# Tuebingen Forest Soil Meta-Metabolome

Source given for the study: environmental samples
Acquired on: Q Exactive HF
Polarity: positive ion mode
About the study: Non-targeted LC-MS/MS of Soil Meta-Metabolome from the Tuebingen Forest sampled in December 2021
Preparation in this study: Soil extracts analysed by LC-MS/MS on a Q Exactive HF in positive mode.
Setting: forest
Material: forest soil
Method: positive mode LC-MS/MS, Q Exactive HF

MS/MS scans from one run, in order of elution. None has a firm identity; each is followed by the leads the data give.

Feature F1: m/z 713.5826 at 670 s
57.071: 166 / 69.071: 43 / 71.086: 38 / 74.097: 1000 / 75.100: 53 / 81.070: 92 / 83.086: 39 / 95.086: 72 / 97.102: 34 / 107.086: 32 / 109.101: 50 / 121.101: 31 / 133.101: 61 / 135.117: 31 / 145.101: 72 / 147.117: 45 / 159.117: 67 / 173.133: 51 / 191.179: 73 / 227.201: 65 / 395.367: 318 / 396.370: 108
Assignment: By mass alone: 95.086 C7H11+, 81.070 C6H9+. No formula scored well. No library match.

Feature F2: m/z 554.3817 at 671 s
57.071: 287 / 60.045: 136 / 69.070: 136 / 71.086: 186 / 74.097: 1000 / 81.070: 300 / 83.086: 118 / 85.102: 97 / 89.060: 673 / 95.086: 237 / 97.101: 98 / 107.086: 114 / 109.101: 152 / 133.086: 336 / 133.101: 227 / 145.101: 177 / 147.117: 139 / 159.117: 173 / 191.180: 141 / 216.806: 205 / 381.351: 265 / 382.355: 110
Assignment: By mass alone: 109.101 C8H13+, 107.086 C8H11+, 97.101 C7H13+, 95.086 C7H11+, 89.060 C4H9O2+, 85.102 C6H13+, 69.070 C5H9+. Possible markers: 89.060 (polyethylene glycol unit). No formula scored well. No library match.

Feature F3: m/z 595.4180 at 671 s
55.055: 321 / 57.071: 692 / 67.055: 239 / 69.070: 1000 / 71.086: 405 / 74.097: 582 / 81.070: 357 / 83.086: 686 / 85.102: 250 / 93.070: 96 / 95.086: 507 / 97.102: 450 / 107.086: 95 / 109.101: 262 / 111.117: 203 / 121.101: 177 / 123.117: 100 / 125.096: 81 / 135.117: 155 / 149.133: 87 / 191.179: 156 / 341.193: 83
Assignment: By mass alone: 149.133 C11H17+, 125.096 C8H13O+, 111.117 C8H15+, 109.101 C8H13+, 107.086 C8H11+, 97.102 C7H13+, 95.086 C7H11+, 93.070 C7H9+, 85.102 C6H13+, 83.086 C6H11+, 81.070 C6H9+. No formula scored well. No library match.

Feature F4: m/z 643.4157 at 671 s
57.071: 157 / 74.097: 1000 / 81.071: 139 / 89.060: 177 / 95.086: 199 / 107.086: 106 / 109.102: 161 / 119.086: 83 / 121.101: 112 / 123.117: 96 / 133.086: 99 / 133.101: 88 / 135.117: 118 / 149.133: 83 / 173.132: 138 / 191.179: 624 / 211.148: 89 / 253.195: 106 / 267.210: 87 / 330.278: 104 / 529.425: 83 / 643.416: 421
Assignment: By mass alone: 149.133 C11H17+, 119.086 C9H11+, 109.102 C8H13+, 107.086 C8H11+, 95.086 C7H11+. No formula scored well. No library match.

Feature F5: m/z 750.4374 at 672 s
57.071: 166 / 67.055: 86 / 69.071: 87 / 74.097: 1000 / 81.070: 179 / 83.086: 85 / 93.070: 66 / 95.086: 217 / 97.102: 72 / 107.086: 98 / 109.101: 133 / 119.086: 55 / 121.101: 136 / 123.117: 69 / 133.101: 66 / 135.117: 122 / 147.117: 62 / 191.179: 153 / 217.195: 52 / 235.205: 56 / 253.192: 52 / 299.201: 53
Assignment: By mass alone: 119.086 C9H11+, 109.101 C8H13+, 107.086 C8H11+, 95.086 C7H11+, 93.070 C7H9+. No formula scored well. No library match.

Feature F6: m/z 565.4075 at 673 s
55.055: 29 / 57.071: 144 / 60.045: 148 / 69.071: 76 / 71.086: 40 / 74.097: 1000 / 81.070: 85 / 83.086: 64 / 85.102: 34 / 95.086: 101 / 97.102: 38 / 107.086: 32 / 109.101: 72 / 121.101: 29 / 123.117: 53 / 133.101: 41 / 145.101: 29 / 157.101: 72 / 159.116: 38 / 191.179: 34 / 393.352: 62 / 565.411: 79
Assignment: By mass alone: 157.101 C12H13+, 109.101 C8H13+, 95.086 C7H11+, 83.086 C6H11+, 81.070 C6H9+. No formula scored well. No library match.

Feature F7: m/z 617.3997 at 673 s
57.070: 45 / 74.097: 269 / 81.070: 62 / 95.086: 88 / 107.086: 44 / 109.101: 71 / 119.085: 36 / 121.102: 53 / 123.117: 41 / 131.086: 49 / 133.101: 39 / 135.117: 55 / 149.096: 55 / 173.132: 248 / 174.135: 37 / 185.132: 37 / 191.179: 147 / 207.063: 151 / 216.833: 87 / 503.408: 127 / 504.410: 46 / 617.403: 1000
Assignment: By mass alone: 149.096 C10H13O+, 119.085 C9H11+, 109.101 C8H13+, 107.086 C8H11+, 95.086 C7H11+, 81.070 C6H9+. No formula scored well. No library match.

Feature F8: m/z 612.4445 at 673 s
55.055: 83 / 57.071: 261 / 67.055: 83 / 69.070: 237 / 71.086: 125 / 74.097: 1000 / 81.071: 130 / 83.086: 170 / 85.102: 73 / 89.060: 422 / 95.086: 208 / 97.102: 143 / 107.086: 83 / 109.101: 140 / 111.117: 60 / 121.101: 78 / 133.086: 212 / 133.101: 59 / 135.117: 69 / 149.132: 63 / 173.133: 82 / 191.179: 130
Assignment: By mass alone: 149.132 C11H17+, 111.117 C8H15+, 109.101 C8H13+, 107.086 C8H11+, 97.102 C7H13+, 95.086 C7H11+, 89.060 C4H9O2+, 85.102 C6H13+. Possible markers: 89.060 (polyethylene glycol unit). No formula scored well. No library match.

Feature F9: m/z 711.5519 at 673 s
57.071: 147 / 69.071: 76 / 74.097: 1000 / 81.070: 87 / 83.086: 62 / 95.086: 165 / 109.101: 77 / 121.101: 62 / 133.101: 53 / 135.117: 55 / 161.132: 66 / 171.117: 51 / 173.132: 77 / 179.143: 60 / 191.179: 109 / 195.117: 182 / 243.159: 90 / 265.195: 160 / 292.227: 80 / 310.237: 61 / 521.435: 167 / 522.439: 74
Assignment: By mass alone: 171.117 C13H15+, 161.132 C12H17+, 109.101 C8H13+, 95.086 C7H11+, 81.070 C6H9+. No formula scored well. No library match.

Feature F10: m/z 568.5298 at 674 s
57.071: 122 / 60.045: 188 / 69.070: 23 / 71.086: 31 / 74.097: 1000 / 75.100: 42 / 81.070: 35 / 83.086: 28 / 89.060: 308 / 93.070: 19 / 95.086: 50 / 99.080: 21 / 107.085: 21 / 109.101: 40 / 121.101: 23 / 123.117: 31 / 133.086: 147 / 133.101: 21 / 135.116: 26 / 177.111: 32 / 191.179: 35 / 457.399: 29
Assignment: Ion formula probably C35H70NO4+.
Assigned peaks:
- 109.101: C8H13+
- 95.086: C7H11+
- 57.071: C4H9+

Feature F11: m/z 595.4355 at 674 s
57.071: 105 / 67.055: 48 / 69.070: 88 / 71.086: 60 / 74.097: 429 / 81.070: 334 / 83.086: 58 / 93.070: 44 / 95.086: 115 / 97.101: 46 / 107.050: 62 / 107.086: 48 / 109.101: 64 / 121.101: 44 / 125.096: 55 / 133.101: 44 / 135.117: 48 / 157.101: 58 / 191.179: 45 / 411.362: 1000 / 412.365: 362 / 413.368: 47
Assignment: By mass alone: 157.101 C12H13+, 125.096 C8H13O+, 109.101 C8H13+, 107.050 C7H7O+, 95.086 C7H11+, 83.086 C6H11+. No formula scored well. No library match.

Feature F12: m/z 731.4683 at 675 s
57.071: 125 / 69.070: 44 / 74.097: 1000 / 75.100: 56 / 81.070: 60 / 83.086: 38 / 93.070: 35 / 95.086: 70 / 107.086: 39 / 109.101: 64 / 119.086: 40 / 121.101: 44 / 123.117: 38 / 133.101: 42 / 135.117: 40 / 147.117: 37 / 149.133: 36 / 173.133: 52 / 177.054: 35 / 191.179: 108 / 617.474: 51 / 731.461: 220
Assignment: By mass alone: 109.101 C8H13+, 95.086 C7H11+. No formula scored well. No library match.

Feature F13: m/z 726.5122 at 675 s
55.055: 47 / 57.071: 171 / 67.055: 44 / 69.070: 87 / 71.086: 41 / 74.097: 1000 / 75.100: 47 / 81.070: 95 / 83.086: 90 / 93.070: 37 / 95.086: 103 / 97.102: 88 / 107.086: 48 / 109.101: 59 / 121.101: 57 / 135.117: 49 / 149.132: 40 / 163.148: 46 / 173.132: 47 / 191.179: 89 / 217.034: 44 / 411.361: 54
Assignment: By mass alone: 109.101 C8H13+, 97.102 C7H13+, 95.086 C7H11+, 81.070 C6H9+. No formula scored well. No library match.

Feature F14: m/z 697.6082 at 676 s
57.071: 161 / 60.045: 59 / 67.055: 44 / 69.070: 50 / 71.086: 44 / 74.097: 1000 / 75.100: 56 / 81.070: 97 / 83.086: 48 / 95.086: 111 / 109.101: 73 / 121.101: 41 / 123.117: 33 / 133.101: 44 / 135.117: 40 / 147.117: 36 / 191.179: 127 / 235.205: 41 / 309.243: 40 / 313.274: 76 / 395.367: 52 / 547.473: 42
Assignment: By mass alone: 109.101 C8H13+, 95.086 C7H11+. No formula scored well. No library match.

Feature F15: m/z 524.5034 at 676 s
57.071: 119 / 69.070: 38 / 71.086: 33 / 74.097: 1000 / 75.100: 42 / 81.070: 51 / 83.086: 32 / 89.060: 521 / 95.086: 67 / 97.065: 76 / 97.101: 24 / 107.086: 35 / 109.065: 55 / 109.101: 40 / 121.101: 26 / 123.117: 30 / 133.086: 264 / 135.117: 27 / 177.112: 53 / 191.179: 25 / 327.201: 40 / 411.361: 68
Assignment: Ion formula probably C33H66NO3+.
Assigned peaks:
- 109.065: C7H9O+
- 97.065: C6H9O+
- 95.086: C7H11+
- 81.070: C6H9+
- 57.071: C4H9+

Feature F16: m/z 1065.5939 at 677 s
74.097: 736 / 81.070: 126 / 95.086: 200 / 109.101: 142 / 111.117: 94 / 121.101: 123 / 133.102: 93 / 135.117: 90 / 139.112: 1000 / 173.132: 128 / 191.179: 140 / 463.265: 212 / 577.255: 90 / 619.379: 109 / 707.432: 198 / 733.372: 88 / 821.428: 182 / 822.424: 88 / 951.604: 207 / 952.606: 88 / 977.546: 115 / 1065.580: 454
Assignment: By mass alone: 139.112 C9H15O+, 111.117 C8H15+, 109.101 C8H13+, 95.086 C7H11+, 81.070 C6H9+, 74.097 C4H12N+. No formula scored well. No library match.

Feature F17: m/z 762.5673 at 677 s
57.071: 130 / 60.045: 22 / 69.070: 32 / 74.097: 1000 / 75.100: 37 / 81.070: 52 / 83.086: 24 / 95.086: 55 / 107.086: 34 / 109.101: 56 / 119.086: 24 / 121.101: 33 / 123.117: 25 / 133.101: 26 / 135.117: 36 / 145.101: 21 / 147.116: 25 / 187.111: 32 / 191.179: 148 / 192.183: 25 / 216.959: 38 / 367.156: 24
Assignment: By mass alone: 109.101 C8H13+, 95.086 C7H11+, 81.070 C6H9+. No formula scored well. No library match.

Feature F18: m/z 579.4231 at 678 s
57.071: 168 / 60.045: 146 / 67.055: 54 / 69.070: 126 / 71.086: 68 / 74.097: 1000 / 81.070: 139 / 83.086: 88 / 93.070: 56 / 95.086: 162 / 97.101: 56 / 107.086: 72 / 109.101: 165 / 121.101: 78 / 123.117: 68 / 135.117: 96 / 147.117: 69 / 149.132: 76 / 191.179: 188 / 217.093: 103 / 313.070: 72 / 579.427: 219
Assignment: By mass alone: 149.132 C11H17+, 109.101 C8H13+, 107.086 C8H11+, 97.101 C7H13+, 95.086 C7H11+, 93.070 C7H9+, 81.070 C6H9+, 69.070 C5H9+. No formula scored well. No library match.

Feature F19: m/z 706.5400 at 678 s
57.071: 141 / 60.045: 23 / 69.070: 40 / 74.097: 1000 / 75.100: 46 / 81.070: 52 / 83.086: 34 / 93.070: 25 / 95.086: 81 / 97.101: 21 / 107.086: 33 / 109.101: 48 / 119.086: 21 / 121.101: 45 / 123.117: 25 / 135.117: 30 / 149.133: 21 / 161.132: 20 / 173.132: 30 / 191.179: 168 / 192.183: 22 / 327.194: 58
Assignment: By mass alone: 95.086 C7H11+, 81.070 C6H9+. No formula scored well. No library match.

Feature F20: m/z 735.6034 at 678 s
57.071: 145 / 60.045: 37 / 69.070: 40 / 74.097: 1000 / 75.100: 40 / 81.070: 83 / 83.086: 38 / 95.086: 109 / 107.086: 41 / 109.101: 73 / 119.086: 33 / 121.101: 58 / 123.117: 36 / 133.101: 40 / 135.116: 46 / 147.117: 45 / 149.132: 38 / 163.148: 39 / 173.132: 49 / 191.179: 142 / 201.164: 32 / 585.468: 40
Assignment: By mass alone: 109.101 C8H13+, 95.086 C7H11+, 81.070 C6H9+. No formula scored well. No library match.

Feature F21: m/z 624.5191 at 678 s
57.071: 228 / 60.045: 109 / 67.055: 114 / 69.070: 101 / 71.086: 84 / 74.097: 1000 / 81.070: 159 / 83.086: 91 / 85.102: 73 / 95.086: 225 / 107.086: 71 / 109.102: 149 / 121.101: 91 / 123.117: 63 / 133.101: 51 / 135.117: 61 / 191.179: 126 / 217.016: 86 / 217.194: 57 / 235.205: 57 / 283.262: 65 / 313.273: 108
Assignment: Ion formula probably C37H70NO6+.
Assigned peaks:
- 217.194: C16H25+
- 191.179: C14H23+
- 109.102: C8H13+
- 107.086: C8H11+
- 95.086: C7H11+
- 85.102: C6H13+
- 83.086: C6H11+
- 81.070: C6H9+
- 71.086: C5H11+
- 69.070: C5H9+
- 67.055: C5H7+
- 57.071: C4H9+

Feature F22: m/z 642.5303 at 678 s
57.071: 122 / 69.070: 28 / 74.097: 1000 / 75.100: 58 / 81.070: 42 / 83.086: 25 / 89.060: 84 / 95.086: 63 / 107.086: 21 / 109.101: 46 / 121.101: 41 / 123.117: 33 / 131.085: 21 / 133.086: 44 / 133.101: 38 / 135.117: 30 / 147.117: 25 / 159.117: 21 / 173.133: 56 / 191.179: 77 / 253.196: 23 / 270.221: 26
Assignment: Ion formula probably C37H72NO7+. The call may need more than this one scan.
Assigned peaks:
- 191.179: C14H23+
- 109.101: C8H13+
- 95.086: C7H11+
- 81.070: C6H9+
- 57.071: C4H9+
